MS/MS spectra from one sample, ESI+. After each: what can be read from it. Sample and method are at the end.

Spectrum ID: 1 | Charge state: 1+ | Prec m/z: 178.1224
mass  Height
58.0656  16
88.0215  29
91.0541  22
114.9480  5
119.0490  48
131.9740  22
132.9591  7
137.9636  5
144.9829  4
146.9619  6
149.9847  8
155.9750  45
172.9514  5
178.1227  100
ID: The ion is C11H16NO+. Retention time: 4.3 min.

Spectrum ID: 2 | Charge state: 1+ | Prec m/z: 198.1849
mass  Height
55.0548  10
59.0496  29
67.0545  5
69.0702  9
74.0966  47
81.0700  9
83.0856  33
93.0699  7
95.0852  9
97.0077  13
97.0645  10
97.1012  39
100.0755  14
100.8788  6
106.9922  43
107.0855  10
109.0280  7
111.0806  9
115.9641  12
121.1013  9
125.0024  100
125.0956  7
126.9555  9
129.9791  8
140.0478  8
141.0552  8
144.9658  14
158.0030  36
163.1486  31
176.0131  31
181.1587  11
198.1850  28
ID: Ion formula probably C12H24NO+. Retention time: 4.4 min.

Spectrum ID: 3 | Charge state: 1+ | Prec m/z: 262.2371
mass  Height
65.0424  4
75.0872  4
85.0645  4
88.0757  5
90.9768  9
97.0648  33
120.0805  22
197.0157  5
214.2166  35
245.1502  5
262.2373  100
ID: Ion formula probably C14H32NO3+. A better scan would help confirm this. Confidence 0.77. Retention time: 4.4 min.
Fragment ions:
  262.2373 precursor
  214.2166 C13H28NO+ (CH4O2 lost)
  97.0648 C6H9O+ (C8H23NO2 lost)
  88.0757 C4H10NO+ (C10H22O2 lost)
  85.0645 C5H9O+ (C9H23NO2 lost)

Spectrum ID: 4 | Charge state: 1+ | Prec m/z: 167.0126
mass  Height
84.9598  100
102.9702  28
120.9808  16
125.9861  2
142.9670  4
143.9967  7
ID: Reads as inorganic or metal-containing ion. Confidence 0.80. Retention time: 4.4 min.

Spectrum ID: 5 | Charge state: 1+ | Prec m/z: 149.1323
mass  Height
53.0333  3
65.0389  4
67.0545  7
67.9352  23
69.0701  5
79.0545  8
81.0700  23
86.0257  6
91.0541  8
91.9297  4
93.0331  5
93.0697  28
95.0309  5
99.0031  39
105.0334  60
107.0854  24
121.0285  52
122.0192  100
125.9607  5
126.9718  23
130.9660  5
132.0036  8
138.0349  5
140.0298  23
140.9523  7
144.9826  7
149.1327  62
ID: Ion formula probably C11H17+. Retention time: 4.4 min.

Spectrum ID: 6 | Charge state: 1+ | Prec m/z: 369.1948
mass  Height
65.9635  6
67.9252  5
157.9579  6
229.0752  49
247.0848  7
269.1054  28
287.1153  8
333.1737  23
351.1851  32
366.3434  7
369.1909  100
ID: Mass differences fit H2O to 351.1851, 2 H2O to 333.1737. Ranked ion formulas (unconfirmed): C16H35O5P2+ (score 0.53, explains 67%); C17H29N4O3S+ (score 0.17, explains 67%). The first would be C16H34O5P2 as [M+H]+. Assuming C16H35O5P2+: peaks explained: 351.1851 C16H33O4P2+, 333.1737 C16H31O3P2+, 269.1054 C10H23O4P2+, 247.0848 C7H21O5P2+, 229.0752 C7H19O4P2+. Retention time: 4.4 min.

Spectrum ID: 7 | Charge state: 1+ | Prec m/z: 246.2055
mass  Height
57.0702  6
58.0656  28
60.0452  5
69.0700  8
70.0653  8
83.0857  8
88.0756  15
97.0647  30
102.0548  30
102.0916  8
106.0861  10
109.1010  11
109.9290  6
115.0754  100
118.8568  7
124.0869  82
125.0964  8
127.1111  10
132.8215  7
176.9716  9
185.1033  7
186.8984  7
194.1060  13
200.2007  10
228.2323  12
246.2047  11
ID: [M+H]+ of C13H27NO3; a weak lead is CCCCCCCCCNC(C(=O)O)C(C)O or something close to it. Confidence 0.57. Retention time: 4.4 min.
Fragment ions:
  246.2047 precursor
  200.2007 C12H26NO+ (CH2O2 lost)
  127.1111 C8H15O+ (C5H13NO2 lost)
  125.0964 C8H13O+ (C5H15NO2 lost)
  115.0754 C6H11O2+ (C7H17NO lost)
  109.1010 C8H13+ (C5H15NO3 lost)
  106.0861 C4H12NO2+ (C9H16O lost)
  102.0916 C5H12NO+ (C8H16O2 lost)
  102.0548 C4H8NO2+ (C9H20O lost)
  97.0647 C6H9O+ (C7H19NO2 lost)
  88.0756 C4H10NO+ (C9H18O2 lost)
  83.0857 C6H11+ (C7H17NO3 lost)
  70.0653 C4H8N+ (C9H20O3 lost)
  69.0700 C5H9+ (C8H19NO3 lost)
  60.0452 C2H6NO+ (C11H22O2 lost)
  58.0656 C3H8N+ (C10H20O3 lost)
  57.0702 C4H9+ (C9H19NO3 lost)
Structure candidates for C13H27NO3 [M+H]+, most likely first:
  CCCCCCCCCNC(C(=O)O)C(C)O 0.33
  CCCCCCCC(C)NC(C(=O)O)C(C)O 0.16
  none of these 0.51

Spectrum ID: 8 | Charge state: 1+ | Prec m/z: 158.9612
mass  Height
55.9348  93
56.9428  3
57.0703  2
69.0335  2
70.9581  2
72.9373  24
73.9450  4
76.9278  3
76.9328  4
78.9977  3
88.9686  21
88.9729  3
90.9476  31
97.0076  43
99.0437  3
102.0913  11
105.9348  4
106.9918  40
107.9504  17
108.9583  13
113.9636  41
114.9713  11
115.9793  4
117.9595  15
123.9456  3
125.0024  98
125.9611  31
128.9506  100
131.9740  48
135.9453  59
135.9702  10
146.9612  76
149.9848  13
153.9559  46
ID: Reads as inorganic or metal-containing ion. Confidence 0.80. Retention time: 4.5 min.

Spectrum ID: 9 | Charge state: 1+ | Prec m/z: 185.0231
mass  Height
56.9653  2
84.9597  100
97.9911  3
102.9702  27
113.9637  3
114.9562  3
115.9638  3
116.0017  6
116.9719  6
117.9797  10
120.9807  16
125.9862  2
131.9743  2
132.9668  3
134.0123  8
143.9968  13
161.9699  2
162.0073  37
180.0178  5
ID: Likely calcium adduct ion: CaC5H9N2O3+. Confidence 0.93. Retention time: 4.5 min.

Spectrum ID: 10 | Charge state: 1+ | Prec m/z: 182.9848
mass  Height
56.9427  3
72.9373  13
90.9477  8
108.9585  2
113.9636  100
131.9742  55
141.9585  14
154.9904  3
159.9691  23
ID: Reads as inorganic or metal-containing ion. Confidence 0.80. Retention time: 4.5 min.

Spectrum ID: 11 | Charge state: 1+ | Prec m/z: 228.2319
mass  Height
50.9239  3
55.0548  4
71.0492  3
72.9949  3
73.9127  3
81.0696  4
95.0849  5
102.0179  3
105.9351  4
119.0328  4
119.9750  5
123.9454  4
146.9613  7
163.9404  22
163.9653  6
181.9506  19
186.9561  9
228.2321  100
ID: Reads as inorganic or metal-containing ion. A better scan would help confirm this. Confidence 0.78. Retention time: 4.5 min.

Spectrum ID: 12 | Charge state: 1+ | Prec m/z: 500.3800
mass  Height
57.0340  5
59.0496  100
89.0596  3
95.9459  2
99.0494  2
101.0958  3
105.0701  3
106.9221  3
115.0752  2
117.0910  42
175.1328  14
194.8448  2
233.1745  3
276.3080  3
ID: Likely PPG (8), CC(O)COC(C)COC(C)COC(C)COC(C)COC(C)COC(C)COC(C)CO (C24H50O9, [M+NH4]+). Confidence 0.72. Retention time: 4.5 min.
Fragment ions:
  175.1328 C9H19O3+
  117.0910 C6H13O2+
  59.0496 C3H7O+
  57.0340 C3H5O+
Structure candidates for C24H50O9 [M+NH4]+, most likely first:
  PPG (8), CC(O)COC(C)COC(C)COC(C)COC(C)COC(C)COC(C)COC(C)CO 0.72
  CC(O)COC(C)COC(C)COC(C)COCC(C)OCC(C)OCC(C)OCC(C)O 0.06
  none of these 0.22

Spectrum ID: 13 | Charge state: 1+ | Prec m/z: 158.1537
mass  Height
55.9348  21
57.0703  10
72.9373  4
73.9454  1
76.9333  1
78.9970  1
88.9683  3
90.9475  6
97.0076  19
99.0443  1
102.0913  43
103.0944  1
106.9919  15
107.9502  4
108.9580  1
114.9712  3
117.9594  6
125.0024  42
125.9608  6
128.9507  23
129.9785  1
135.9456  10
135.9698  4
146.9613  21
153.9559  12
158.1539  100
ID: Likely formula C9H19NO ([M+H]+, ion C9H20NO+). Some main peaks are unassigned, so the spectrum may be mixed. Retention time: 4.5 min.

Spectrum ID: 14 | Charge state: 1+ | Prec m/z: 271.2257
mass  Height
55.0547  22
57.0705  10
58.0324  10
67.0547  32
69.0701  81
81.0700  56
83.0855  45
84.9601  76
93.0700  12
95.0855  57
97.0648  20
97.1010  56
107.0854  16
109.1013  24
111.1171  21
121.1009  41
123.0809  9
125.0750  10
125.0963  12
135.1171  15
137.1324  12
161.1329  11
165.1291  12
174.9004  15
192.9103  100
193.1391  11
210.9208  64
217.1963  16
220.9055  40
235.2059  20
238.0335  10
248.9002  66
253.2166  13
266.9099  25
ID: Ion formula probably C16H31O3+. Confidence 0.50. Retention time: 4.5 min.
Fragment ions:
  253.2166 C16H29O2+ (H2O lost)
  235.2059 C16H27O+ (2 H2O lost)
  137.1324 C10H17+ (C6H14O3 lost)
  135.1171 C10H15+ (C6H16O3 lost)
  125.0963 C8H13O+ (C8H18O2 lost)
  123.0809 C8H11O+ (C8H20O2 lost)
  121.1009 C9H13+ (C7H18O3 lost)
  111.1171 C8H15+ (C8H16O3 lost)
  109.1013 C8H13+ (C8H18O3 lost)
  107.0854 C8H11+ (C8H20O3 lost)
  97.1010 C7H13+ (C9H18O3 lost)
  97.0648 C6H9O+ (C10H22O2 lost)
  95.0855 C7H11+ (C9H20O3 lost)
  93.0700 C7H9+ (C9H22O3 lost)
  83.0855 C6H11+ (C10H20O3 lost)
  81.0700 C6H9+ (C10H22O3 lost)
  69.0701 C5H9+
  67.0547 C5H7+
  57.0705 C4H9+
  55.0547 C4H7+

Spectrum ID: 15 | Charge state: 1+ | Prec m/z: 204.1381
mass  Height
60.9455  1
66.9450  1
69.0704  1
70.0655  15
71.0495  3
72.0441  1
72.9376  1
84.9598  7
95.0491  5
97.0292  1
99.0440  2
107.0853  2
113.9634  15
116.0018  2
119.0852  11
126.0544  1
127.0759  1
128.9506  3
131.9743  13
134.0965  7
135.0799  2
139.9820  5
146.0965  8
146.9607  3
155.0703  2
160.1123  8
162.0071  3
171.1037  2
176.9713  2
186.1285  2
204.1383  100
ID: Ion formula probably C13H18NO+. Confidence 0.52. Retention time: 4.6 min.
Fragment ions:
  204.1383 precursor
  186.1285 C13H16N+ (H2O lost)
  171.1037 C12H13N+•
  160.1123 C11H14N+ (C2H4O lost)
  146.0965 C10H12N+ (C3H6O lost)
  135.0799 C9H11O+ (C4H7N lost)
  134.0965 C9H12N+ (C4H6O lost)
  119.0852 C9H11+ (C4H7NO lost)
  107.0853 C8H11+ (C5H7NO lost)
  95.0491 C6H7O+ (C7H11N lost)
  72.0441 C3H6NO+ (C10H12 lost)
  71.0495 C4H7O+ (C9H11N lost)
  70.0655 C4H8N+ (C9H10O lost)
  69.0704 C5H9+ (C8H9NO lost)

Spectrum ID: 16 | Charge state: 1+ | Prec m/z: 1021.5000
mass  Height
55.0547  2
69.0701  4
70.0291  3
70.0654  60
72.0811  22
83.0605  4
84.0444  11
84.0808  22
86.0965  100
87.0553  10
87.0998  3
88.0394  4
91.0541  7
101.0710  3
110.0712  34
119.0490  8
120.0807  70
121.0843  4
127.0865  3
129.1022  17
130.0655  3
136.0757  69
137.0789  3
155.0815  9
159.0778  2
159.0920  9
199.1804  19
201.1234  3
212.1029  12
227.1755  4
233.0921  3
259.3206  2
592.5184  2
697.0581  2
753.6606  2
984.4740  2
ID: By mass alone: 159.0920 C10H11N2+, 155.0815 C7H11N2O2+, 136.0757 C8H10NO+, 129.1022 C6H13N2O+, 120.0807 C8H10N+, 110.0712 C5H8N3+, 91.0541 C7H7+, 87.0553 C3H7N2O+, 86.0965 C5H12N+, 84.0808 C5H10N+, 84.0444 C4H6NO+, 72.0811 C4H10N+, 70.0654 C4H8N+. Possible markers: 136.0757 (tyrosine immonium), 120.0807 (phenylalanine immonium), 110.0712 (histidine immonium). Retention time: 4.6 min.

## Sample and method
Organism: Homo sapiens
Acquired on: Q Exactive
Preparation in this study: Saliva dried, resuspended in 80% methanol-20% water, diluted 5x, injected in 50% MeOH; C18 reverse-phase UHPLC, Thermo Q Exactive, positive ESI, data-dependent MS/MS.
Time: waking
Extract: 80% methanol
Material: saliva
Title: SEED - Saliva Dataset
Tags: saliva, human, SEED
Accession: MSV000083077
